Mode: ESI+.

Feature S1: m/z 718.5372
85.0995[8] C6H13+,121.0996[12] C9H13+,123.1161[7] C9H15+,165.1173[6],192.1815[7],239.2403[11],247.2344[7],251.1741[8] C12H28O3P+,260.1605[9],266.2539[7],282.2849[6],308.2834[7],313.3628[9],314.2774[10],407.1485[23],452.2747[8] C21H43NO7P+,497.3462[7],577.5213[100] C37H69O4+ loss of C2H8NO4P,578.5173[24] C36H68NO4+ loss of C3H9O4P,675.2688[15],677.2487[7],678.2507[7]
-> Probably PE 34:1, C39H76NO8P, as [M+H]+. Confidence 0.75. tR 6.8 min.

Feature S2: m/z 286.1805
131.0676[3],145.0609[4],146.0582[7] C9H8NO+ loss of C9H16O,147.0650[9],157.1003[3] C12H13+ loss of C6H11NO2,159.0656[5],160.0379[4] C9H6NO2+ loss of C9H18,172.0822[4],173.0874[3],174.0544[8] C10H8NO2+ loss of C8H16,175.0614[35],176.0677[8],184.0751[4] C12H10NO+ loss of C6H14O,186.0537[45] C11H8NO2+ loss of C7H16,187.0631[9],188.0723[14] C11H10NO2+ loss of C7H14,202.0908[4],256.1689[4] C17H22NO+ loss of CH2O,272.2011[21],273.2106[6],284.1826[4],286.1801[100] C18H24NO2+ (precursor)
-> Tentative composition C18H24NO2+. Confidence 0.81. tR 6.4 min.
Chance of each structure for C18H23NO2 [M+H]+: 13% 1-hydroxy-2-(non-1-en-1-yl)quinolin-4-one, CCCCCCCC=Cc1cc(=O)c2ccccc2n1O | 4% 1-hydroxy-2-[(E)-non-2-enyl]quinolin-4-one, CCCCCCC=CCc1cc(=O)c2ccccc2n1O | 83% other

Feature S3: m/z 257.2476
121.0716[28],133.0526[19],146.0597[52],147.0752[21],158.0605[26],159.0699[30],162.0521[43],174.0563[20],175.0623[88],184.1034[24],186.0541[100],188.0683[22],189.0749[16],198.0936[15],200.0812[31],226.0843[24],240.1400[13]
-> Tentative composition C16H33O2+. A better scan would help confirm this. Much of the strong signal is not assigned to this ion. tR 6.5 min.

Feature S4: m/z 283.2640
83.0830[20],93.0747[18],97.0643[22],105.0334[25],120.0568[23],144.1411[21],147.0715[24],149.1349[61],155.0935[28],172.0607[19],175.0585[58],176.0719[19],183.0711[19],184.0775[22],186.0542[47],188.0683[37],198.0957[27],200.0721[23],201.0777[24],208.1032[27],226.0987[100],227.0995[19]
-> Tentative composition C18H35O2+. A better scan would help confirm this. Much of the strong signal is not assigned to this ion. tR 6.5 min.

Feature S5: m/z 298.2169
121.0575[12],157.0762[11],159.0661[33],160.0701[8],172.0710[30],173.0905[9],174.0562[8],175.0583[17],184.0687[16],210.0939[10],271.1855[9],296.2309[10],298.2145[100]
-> Tentative composition C20H28NO+. tR 6.6 min.

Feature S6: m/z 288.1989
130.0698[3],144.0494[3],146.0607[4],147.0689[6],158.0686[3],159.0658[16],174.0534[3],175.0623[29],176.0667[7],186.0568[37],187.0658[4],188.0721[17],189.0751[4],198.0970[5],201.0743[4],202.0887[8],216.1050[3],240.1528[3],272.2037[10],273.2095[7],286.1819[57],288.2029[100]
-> Likely magnesium adduct ion: MgC14H29N2ONa+. Confidence 0.58. tR 6.4 min.

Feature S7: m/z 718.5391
83.0888[9],109.0998[8] C8H13+,125.1236[4],179.1726[4],216.2641[4],239.2443[6],240.2442[6],252.1651[4],265.2491[11],266.1707[10],266.2522[9],280.2665[4] C18H34NO+,282.2793[11] C18H36NO+,283.2640[4] C18H35O2+,308.2946[17] C20H38NO+,332.0594[5],339.2924[5],340.2914[6],419.2854[5],577.5197[100] C37H69O4+ loss of C2H8NO4P,578.5207[33],579.5225[5]
-> Ion C39H77NO8P+, likely [M+H]+ of C39H76NO8P; structure open. Class: Glycerophospholipids. Confidence 0.98. tR 6.4 min.

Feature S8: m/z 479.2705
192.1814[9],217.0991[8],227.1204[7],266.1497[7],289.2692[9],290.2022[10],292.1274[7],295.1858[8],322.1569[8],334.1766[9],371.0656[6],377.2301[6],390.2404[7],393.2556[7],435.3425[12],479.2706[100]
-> Tentative composition C28H41NaO3P+. This ion alone may not settle the call. tR 6.8 min.

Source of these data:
Species: Pseudomonas aeruginosa
Mass spectrometer: microTOF LC
Extract: ethyl acetate/methanol
Strain: PA14
Genotype: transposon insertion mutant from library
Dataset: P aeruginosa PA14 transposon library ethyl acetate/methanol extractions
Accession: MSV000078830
